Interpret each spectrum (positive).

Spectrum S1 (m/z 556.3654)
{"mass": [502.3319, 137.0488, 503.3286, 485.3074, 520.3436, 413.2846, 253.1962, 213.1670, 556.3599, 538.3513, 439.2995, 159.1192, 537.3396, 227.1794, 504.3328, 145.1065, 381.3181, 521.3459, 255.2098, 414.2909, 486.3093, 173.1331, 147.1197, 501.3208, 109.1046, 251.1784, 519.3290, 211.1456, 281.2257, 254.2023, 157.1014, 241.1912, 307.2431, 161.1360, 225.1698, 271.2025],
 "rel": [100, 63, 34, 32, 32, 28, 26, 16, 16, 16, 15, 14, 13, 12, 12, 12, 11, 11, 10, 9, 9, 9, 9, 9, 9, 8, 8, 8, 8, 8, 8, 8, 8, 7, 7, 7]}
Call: Mass differences fit 2 H2O to 520.3436. Low-mass fragments fit 173.1331 C13H17+. RT 4.6 min.

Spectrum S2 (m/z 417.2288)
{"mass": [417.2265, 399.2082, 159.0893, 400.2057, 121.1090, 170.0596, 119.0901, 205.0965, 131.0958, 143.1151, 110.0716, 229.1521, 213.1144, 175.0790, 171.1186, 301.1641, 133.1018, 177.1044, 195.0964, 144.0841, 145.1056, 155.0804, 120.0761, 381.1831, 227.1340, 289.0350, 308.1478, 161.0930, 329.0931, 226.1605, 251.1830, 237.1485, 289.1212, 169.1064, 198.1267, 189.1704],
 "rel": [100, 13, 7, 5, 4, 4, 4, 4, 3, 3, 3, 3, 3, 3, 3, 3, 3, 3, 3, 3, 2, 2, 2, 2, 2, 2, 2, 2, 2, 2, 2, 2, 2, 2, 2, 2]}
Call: Mass differences fit NH3 to 400.2057. Low-mass fragments fit 133.1018 C10H13+. RT 3.5 min.

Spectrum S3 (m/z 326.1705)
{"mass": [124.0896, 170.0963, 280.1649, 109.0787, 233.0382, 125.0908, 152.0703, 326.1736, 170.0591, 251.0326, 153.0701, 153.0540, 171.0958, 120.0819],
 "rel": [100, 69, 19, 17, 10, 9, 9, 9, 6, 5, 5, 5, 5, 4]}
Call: Ion C15H24N3O5+, likely [M+H]+ of C15H23N3O5; structure open. Class: Carboxylic acids and derivatives. RT 1.2 min.
Ranked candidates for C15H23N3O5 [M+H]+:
- Cn1cnc(CC(NC(=O)CCCCCCC(=O)O)C(=O)O)c1 (in silico) 0.12
- other 0.88
Peak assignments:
- 120.0819 C8H10N+
- 152.0703 C8H10NO2+ loss of C7H14N2O3
- 153.0701 C12H9+ loss of C3H15N3O5
- 170.0591 C11H8NO+ loss of C4H16N2O4
- 170.0963 C12H12N+ loss of C3H12N2O5
- 280.1649 C14H22N3O3+ loss of CH2O2
- 326.1736 precursor

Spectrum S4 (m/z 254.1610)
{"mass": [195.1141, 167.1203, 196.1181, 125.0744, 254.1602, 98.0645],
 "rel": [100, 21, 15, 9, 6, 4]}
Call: Tentatively Verpacamide A, NC(N)=NCCCC1NC(=O)C2CCCN2C1=O or a related isomer (C11H19N5O2, [M+H]+). A better scan would help confirm this. RT 0.5 min.
Ranked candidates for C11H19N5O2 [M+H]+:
- Verpacamide A, NC(N)=NCCCC1NC(=O)C2CCCN2C1=O 0.57
- other 0.43
Peak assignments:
- 195.1141 C10H15N2O2+ loss of CH5N3
- 254.1602 precursor

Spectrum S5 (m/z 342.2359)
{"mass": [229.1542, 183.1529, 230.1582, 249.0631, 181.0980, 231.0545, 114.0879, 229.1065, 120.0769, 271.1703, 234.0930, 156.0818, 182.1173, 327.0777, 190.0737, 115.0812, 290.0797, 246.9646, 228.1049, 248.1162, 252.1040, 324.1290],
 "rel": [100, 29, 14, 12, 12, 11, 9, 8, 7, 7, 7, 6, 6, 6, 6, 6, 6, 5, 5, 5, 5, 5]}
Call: Tentatively diprotin A, CCC(C)C(N)C(=O)N1CCCC1C(=O)NC(C(=O)O)C(C)CC or a related isomer (C17H31N3O4, [M+H]+). A better scan would help confirm this. RT 2.9 min.
Ranked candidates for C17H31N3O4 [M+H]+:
- diprotin A, CCC(C)C(N)C(=O)N1CCCC1C(=O)NC(C(=O)O)C(C)CC 0.36
- CCC(C)C(N)C(=O)N1CCC(C(=O)NC(C(=O)O)C(C)C)CC1 0.04
- Ile-Pro-Leu, CCC(C)C(N)C(=O)N1CCCC1C(=O)NC(CC(C)C)C(=O)O 0.03
- Leu-Pro-Ile, CCC(C)C(NC(=O)C1CCCN1C(=O)C(N)CC(C)C)C(=O)O 0.03
- other 0.54
Peak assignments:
- 120.0769 C3H10N3O2+
- 156.0818 C11H10N+ loss of C6H22N2O4
- 181.0980 C9H13N2O2+ loss of C8H19NO2
- 182.1173 C10H16NO2+ loss of C7H16N2O2
- 229.1542 C11H21N2O3+ loss of C6H11NO

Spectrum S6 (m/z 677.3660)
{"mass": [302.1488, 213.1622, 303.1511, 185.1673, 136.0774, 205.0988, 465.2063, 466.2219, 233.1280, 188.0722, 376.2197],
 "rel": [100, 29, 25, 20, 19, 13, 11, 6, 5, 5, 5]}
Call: Ion C36H49N6O7+, likely [M+H]+ of C36H48N6O7; structure open. A better scan would help confirm this. RT 3.6 min.
Ranked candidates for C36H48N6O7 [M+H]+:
- CCC(C)C(N)C(=O)NC(C(=O)NC(Cc1ccc(O)cc1)C(=O)N1CCCC1C(=O)NC(Cc1c[nH]c2ccccc12)C(=O)O)C(C)C 0.16
- CCC(C)C(NC(=O)C(N)C(C)C)C(=O)NC(Cc1ccc(O)cc1)C(=O)N1CCCC1C(=O)NC(Cc1c[nH]c2ccccc12)C(=O)O (in silico) 0.11
- other 0.73
Peak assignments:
- 136.0774 C8H10NO+
- 188.0722 C11H10NO2+
- 205.0988 C11H13N2O2+
- 213.1622 C11H21N2O2+
- 376.2197 C15H30N5O6+
- 465.2063 C26H29N2O6+
- 466.2219 C27H32NO6+

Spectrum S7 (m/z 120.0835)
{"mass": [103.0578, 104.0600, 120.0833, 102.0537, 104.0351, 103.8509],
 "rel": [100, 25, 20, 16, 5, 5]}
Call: Mass differences fit NH3 to 103.0578. Ranked ion formulas (unconfirmed): C5H14NS+ (43% of fragment height). If right, neutral C5H13NS, [M+H]+. RT 0.4 min.

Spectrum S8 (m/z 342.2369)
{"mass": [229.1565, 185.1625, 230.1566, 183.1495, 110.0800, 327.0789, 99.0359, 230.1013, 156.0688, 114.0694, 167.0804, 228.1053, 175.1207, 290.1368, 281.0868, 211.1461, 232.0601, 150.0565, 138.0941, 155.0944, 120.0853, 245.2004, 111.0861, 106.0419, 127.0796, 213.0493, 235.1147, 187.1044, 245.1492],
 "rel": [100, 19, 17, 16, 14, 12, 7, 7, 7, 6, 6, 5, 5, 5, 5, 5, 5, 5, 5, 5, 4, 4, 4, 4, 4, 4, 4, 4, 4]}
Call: Tentatively diprotin A, CCC(C)C(N)C(=O)N1CCCC1C(=O)NC(C(=O)O)C(C)CC or a related isomer (C17H31N3O4, [M+H]+). Class: Carboxylic acids and derivatives. RT 3.0 min.
Ranked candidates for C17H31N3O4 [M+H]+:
- diprotin A, CCC(C)C(N)C(=O)N1CCCC1C(=O)NC(C(=O)O)C(C)CC 0.47
- other 0.53
Peak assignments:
- 150.0565 C8H8NO2+ loss of C9H24N2O2
- 183.1495 C10H19N2O+ loss of C7H13NO3
- 211.1461 C11H19N2O2+ loss of C6H13NO2
- 229.1565 C11H21N2O3+ loss of C6H11NO
- 230.1566 C15H20NO+ loss of C2H12N2O3
- 245.1492 C11H21N2O4+ loss of C6H11N
- 245.2004 C16H25N2+ loss of CH7NO4

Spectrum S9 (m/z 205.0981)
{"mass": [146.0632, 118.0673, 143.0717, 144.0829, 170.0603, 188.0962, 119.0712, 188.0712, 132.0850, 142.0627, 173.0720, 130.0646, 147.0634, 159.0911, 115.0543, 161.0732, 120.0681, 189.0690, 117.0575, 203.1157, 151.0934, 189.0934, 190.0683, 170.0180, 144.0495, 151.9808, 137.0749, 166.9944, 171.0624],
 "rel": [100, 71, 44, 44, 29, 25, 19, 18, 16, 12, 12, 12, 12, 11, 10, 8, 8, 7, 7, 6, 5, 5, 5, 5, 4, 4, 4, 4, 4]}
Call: Tentative composition C11H13N2O2+. A better scan would help confirm this. Much of the strong signal is not assigned to this ion. RT 0.7 min.

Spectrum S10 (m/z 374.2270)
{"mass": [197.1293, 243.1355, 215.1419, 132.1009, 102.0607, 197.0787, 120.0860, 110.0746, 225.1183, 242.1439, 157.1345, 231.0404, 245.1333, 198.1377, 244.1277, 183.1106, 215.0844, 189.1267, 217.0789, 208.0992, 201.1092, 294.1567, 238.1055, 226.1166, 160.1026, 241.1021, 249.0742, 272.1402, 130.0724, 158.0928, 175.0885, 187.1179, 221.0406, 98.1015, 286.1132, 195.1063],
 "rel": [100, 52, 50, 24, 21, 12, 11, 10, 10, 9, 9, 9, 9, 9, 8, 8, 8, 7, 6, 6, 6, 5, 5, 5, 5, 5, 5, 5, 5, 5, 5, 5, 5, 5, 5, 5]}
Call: Ion C17H32N3O6+, likely [M+H]+ of C17H31N3O6; structure open. RT 2.9 min.
Ranked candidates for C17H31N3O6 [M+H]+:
- CC(C)CC(NC(=O)C(CC(C)C)NC(=O)CCC(N)C(=O)O)C(=O)O 0.34
- Glu-Ile-Leu, CCC(C)C(NC(=O)C(N)CCC(=O)O)C(=O)NC(CC(C)C)C(=O)O 0.06
- Glu-Leu-Ile, CCC(C)C(NC(=O)C(CC(C)C)NC(=O)C(N)CCC(=O)O)C(=O)O 0.05
- Glu-Leu-Leu, CC(C)CC(NC(=O)C(CC(C)C)NC(=O)C(N)CCC(=O)O)C(=O)O 0.05
- other 0.50
Peak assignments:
- 157.1345 C8H17N2O+
- 158.0928 C6H12N3O2+
- 175.0885 C10H11N2O+ loss of C7H21NO5
- 197.0787 C5H13N2O6+ loss of C12H19N
- 197.1293 C10H17N2O2+ loss of C7H15NO4
- 215.1419 C15H19O+ loss of C2H13N3O5
- 238.1055 C7H16N3O6+ loss of C10H16
- 243.1355 C11H19N2O4+ loss of C6H13NO2
- 272.1402 C15H18N3O2+ loss of C2H14O4

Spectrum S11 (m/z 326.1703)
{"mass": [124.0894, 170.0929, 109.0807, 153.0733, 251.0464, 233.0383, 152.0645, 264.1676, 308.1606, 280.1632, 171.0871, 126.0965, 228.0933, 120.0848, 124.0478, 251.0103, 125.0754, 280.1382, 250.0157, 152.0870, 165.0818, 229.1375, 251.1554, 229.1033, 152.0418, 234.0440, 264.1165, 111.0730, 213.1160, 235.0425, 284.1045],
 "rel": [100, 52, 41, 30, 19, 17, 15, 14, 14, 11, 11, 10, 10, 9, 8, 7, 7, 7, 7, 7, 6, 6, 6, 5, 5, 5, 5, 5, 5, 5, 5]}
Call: Tentative composition C15H24N3O5+. RT 1.0 min.
Peak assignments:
- 170.0929 C7H12N3O2+ loss of C8H12O3
- 308.1606 C15H22N3O4+ loss of H2O

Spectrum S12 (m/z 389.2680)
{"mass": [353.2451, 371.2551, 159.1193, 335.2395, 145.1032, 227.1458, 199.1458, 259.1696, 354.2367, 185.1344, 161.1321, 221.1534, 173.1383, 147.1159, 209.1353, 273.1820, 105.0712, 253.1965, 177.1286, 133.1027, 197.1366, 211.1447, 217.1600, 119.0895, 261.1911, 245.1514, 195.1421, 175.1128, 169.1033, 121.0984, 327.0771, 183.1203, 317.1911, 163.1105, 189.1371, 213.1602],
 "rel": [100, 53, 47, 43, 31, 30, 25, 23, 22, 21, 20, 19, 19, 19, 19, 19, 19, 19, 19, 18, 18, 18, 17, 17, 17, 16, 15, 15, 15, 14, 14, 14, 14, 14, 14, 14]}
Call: Ion C24H37O4+, likely [M+H]+ of C24H36O4; structure open. RT 4.7 min.

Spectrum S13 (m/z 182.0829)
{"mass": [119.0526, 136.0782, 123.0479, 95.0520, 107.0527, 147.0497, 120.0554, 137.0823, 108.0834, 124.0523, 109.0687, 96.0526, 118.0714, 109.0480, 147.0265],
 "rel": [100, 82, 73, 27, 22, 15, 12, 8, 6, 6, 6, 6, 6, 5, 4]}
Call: Mass differences fit CH2O2 to 136.0782, C2H5NO2 to 107.0527. Ranked ion formulas (unconfirmed): C6H16NO3S+ (46% of fragment height). RT 0.3 min.

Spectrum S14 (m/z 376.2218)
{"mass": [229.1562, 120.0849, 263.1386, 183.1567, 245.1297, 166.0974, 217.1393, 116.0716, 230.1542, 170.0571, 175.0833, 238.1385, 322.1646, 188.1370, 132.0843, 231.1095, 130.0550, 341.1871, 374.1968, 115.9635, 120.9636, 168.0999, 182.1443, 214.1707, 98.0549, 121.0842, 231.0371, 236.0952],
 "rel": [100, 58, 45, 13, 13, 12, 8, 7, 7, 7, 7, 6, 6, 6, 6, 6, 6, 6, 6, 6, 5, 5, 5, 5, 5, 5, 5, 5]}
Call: Ion C20H30N3O4+, likely [M+H]+ of C20H29N3O4; structure open. RT 3.2 min.
Ranked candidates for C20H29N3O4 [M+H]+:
- Phe-Pro-Ile, CCC(C)C(NC(=O)C1CCCN1C(=O)C(N)Cc1ccccc1)C(=O)O 0.40
- CC(C)C(NC(=O)C1CCN(C(=O)C(N)Cc2ccccc2)CC1)C(=O)O 0.07
- COC(=O)C(NC(=O)C1CCCN1C(=O)C(N)Cc1ccccc1)C(C)C (in silico) 0.03
- other 0.50
Peak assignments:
- 116.0716 C5H10NO2+
- 166.0974 C8H12N3O+
- 168.0999 C4H14N3O4+
- 170.0571 C6H8N3O3+
- 229.1562 C11H21N2O3+ loss of C9H9NO
- 230.1542 C15H20NO+ loss of C5H10N2O3
- 245.1297 C14H17N2O2+ loss of C6H13NO2
- 263.1386 C14H19N2O3+ loss of C6H11NO
- 341.1871 C20H25N2O3+ loss of H2O + NH3

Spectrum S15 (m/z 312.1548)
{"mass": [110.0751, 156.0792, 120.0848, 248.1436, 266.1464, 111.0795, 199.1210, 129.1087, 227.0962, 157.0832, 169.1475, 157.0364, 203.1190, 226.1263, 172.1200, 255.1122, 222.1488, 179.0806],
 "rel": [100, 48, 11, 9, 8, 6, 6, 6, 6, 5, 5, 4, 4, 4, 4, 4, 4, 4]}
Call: Ion C14H22N3O5+, likely [M+H]+ of C14H21N3O5; structure open. Much of the strong signal is not assigned to this ion. RT 0.9 min.

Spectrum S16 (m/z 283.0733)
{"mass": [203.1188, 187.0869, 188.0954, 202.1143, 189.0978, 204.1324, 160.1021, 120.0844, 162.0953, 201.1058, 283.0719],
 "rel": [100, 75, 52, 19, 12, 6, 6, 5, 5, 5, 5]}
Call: Tentative composition C12H15N2O4S+. RT 0.9 min.
Ranked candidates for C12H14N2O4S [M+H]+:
- Bufothionine, C[N+]1(C)CCc2c[nH]c3ccc(OS(=O)(=O)[O-])c1c23 0.39
- other 0.61
Peak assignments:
- 187.0869 C11H11N2O+ loss of CH4O3S
- 203.1188 C12H15N2O+ loss of SO3

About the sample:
Source given for the study: animalia
Mass spectrometer: maXis
Preparation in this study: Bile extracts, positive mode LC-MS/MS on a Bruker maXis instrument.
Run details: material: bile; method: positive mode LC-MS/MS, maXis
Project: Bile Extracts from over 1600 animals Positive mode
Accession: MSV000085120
